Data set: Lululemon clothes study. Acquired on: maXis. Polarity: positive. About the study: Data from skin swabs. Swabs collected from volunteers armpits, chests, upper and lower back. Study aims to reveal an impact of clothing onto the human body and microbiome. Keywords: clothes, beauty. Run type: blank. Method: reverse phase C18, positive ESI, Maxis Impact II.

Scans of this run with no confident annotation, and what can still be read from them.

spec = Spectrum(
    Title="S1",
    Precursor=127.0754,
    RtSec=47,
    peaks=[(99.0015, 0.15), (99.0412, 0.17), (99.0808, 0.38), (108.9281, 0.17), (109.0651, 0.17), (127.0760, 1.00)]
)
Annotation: Ion C7H11O2+, likely [M+H]+ of C7H10O2; structure open.
Peak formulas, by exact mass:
  m/z 127.0760 C7H11O2+ (precursor)
  m/z 109.0651 C7H9O+ loss of H2O
  m/z 99.0808 C6H11O+ loss of CO
Candidates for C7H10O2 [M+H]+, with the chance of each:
  CC1CC(C)C(=O)C1=O (0.25)
  2-prop-1-en-2-ylbutanedial, C=C(C)C(C=O)CC=O (0.07)
  3,4-Dimethyl-1,2-cyclopentanedione, CC1CC(=O)C(=O)C1C (0.05)
  none of these (0.63)

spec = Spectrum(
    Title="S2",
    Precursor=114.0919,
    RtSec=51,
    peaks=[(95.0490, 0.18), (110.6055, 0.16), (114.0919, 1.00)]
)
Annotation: Ion formula C6H12NO+; adduct and structure open. A better scan would help confirm this.

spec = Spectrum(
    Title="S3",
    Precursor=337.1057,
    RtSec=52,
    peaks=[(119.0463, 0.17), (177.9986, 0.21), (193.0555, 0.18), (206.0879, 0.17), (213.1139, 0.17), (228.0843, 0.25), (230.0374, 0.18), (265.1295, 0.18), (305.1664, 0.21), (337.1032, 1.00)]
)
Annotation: Ion formula C18H18NaO5+; adduct and structure open. This ion alone may not settle the call. Some main peaks are unassigned, so the spectrum may be mixed.
